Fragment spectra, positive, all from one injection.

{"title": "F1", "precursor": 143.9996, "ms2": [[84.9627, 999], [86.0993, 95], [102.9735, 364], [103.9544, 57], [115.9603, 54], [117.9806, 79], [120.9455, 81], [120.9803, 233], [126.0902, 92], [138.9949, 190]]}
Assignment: Likely inorganic or metal-containing ion. Eluted at 72 s.

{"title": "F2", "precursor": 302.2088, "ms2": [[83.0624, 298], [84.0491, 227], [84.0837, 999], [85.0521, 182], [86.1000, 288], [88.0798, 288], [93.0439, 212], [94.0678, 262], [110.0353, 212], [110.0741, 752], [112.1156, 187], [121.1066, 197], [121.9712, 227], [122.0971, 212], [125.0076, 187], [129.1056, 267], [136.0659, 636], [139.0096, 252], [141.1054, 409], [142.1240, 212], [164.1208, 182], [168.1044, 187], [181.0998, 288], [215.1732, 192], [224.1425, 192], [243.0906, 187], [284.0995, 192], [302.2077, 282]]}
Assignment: Best ion formula, uncertain: C14H28N3O4+. The call may need more than this one scan. Much of the strong signal is not assigned to this ion. Eluted at 133 s.

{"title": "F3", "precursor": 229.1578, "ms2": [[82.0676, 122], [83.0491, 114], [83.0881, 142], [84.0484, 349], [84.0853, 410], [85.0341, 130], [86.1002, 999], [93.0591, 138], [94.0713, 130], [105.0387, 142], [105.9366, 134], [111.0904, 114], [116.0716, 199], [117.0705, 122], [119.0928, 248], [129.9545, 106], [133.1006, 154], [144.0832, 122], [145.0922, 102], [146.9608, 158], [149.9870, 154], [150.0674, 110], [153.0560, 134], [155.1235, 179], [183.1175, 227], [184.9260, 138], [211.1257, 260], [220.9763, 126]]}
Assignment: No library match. Formula: undetermined. Small ions: 117.0705 C9H9+. Eluted at 134 s.

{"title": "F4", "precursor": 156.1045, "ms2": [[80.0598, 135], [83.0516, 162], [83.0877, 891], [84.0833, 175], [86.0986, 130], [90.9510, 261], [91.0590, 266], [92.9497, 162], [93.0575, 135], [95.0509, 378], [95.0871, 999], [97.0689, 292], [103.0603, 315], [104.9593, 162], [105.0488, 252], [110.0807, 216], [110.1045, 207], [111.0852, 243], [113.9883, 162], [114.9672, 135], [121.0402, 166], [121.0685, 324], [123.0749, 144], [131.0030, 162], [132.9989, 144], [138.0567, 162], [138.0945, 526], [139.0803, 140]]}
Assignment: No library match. Formula: undetermined. Precursor loses H2O to 138.0945, H2O + NH3 to 121.0685. Eluted at 135 s.

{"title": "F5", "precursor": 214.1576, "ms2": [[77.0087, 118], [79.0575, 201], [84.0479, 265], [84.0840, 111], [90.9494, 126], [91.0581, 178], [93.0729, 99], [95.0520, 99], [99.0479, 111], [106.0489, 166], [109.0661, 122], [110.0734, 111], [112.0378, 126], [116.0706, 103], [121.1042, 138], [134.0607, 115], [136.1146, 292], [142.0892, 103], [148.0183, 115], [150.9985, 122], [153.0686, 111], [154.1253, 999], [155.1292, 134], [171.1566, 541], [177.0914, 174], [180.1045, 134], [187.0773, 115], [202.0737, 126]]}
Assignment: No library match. Formula: undetermined. Small ions: 109.0661 C7H9O+. Eluted at 135 s.

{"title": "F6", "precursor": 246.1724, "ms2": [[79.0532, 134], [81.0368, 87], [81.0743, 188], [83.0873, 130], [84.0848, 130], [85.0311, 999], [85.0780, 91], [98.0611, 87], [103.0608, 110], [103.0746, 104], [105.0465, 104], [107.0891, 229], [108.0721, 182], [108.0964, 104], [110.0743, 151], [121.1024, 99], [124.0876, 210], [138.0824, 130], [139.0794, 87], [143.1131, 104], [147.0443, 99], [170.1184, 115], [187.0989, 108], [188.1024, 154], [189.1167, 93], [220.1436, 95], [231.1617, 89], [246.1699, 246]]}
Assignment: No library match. Formula: undetermined. Precursor loses C3H9N to 187.0989. Small ions: 98.0611 C5H8NO+. Eluted at 135 s.

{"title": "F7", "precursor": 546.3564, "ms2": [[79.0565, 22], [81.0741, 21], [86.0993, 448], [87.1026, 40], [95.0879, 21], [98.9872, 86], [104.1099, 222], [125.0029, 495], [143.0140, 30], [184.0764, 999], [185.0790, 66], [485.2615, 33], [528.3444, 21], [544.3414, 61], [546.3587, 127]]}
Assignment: Tentatively the lipid LPC 20:3 (C28H52NO7P, [M+H]+). Eluted at 165 s.
Annotated peaks: m/z 184.0764 C12H10NO+ | m/z 546.3587 C28H53NO7P+ (precursor)

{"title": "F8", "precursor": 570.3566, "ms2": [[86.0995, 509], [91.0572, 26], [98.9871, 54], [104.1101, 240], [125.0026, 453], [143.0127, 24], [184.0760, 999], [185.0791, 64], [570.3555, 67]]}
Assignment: Likely the lipid LPC 22:5 (C30H52NO7P, [M+H]+). This ion alone may not settle the call. Eluted at 166 s.
Annotated peaks: m/z 184.0760 C12H10NO+ | m/z 570.3555 C30H53NO7P+ (precursor)

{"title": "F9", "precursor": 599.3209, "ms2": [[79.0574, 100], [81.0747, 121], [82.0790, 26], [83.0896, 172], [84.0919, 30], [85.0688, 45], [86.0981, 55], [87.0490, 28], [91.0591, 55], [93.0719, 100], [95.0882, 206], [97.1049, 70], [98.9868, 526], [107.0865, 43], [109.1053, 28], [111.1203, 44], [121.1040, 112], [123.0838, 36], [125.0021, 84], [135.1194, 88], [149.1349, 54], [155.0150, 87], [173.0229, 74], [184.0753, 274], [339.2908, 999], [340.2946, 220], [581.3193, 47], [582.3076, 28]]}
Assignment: Composition C27H52O12P+; not identified further. This scan alone may not settle the call. Much of the strong signal is not assigned to this ion. Eluted at 176 s.

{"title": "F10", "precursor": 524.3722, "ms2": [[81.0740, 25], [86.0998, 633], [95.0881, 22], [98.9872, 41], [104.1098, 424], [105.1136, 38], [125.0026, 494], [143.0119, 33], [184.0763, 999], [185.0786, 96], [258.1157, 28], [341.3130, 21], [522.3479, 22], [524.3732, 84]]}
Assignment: Composition C26H55NO7P+; not identified further. This scan alone may not settle the call. Eluted at 177 s.
Annotated peaks: m/z 184.0763 C12H10NO+ | m/z 524.3732 C26H55NO7P+ (precursor)

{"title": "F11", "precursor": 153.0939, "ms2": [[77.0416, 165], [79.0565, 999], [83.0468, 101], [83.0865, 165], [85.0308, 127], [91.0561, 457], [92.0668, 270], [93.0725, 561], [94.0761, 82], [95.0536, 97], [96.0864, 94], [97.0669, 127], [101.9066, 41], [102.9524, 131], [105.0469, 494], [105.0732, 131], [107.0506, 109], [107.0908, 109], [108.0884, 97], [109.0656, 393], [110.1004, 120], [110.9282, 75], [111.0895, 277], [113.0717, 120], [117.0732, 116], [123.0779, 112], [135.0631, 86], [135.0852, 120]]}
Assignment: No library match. Formula: undetermined. Precursor loses 2 H2O to 117.0732, C2H4O2 to 93.0725, C5H8 to 85.0308. Small ions: 83.0865 C6H11+. Eluted at 182 s.

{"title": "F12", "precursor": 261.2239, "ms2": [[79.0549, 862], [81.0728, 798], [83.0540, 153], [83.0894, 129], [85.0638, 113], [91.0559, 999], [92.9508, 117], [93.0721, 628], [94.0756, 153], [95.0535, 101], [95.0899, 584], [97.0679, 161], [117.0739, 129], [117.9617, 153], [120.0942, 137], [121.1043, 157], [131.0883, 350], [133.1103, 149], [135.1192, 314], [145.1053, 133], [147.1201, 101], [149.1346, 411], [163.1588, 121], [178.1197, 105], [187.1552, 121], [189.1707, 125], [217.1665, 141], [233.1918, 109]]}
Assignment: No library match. Formula: undetermined. Precursor loses C2H4 to 233.1918. Small ions: 79.0549 C6H7+. Eluted at 182 s.

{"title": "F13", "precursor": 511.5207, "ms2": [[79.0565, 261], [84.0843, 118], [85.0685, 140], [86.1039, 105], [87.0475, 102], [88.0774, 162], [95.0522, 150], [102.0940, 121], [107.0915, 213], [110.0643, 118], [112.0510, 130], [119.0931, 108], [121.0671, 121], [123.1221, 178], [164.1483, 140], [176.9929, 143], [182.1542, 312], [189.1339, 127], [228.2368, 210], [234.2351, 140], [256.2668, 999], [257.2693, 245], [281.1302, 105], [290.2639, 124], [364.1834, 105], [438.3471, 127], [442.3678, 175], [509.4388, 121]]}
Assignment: Composition C32H67N2O2+; not identified further. This scan alone may not settle the call. Much of the strong signal is not assigned to this ion. Eluted at 200 s.

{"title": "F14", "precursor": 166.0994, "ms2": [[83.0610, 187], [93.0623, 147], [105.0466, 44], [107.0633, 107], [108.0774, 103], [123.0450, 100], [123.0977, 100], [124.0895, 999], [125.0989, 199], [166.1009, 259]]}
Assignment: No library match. Formula: undetermined. Precursor loses C2H2O to 124.0895. Small ions: 123.0450 C7H7O2+, 83.0610 C4H7N2+. Eluted at 210 s.

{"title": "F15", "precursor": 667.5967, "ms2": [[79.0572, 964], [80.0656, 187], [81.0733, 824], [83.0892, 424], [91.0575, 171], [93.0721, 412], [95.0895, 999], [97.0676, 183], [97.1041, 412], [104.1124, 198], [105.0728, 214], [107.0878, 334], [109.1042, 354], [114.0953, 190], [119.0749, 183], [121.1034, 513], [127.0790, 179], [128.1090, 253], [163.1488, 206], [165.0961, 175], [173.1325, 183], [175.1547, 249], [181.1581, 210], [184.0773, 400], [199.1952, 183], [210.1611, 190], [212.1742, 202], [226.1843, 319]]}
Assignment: Best ion formula, uncertain: C40H79N2O5+. Much of the strong signal is not assigned to this ion. Eluted at 217 s.

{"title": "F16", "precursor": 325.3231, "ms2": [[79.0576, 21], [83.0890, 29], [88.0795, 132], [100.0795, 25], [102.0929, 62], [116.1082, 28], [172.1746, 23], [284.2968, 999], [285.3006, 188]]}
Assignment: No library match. Tentative formulas, best first: C20H41N2O+ (score 0.12, explains 31%). Eluted at 223 s.

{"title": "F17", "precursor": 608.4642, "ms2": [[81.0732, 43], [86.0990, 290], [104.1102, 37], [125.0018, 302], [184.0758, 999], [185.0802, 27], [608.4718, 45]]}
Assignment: Ion C32H67NO7P+, likely [M+H]+ of C32H66NO7P; structure open. Likely class: Glycerophospholipids. Eluted at 233 s.
Annotated peaks: m/z 184.0758 C12H10NO+ | m/z 608.4718 C32H67NO7P+ (precursor)

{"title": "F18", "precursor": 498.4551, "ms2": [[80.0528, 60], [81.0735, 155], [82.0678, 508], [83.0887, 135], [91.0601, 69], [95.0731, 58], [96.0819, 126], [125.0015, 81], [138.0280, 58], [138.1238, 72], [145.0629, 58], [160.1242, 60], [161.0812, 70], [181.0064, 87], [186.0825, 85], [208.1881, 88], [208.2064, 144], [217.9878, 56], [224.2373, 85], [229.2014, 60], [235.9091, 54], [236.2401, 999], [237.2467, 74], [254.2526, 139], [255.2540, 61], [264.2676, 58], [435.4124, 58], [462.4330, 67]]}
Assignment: Best ion formula, uncertain: C30H60NO4+. This scan alone may not settle the call. Much of the strong signal is not assigned to this ion. Eluted at 272 s.

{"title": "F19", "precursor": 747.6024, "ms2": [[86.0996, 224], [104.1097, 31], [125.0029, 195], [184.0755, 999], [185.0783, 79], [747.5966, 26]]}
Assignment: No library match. Tentative formulas, best first: C41H84N2O7P+ (score 0.25, explains 70%). Eluted at 305 s.

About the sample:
Instrument: maXis
Run type: pooled QC
Data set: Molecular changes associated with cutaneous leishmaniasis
Keywords: Leishmania major, cutaneous leishmaniasis, footpads, cell culture, parasite
MassIVE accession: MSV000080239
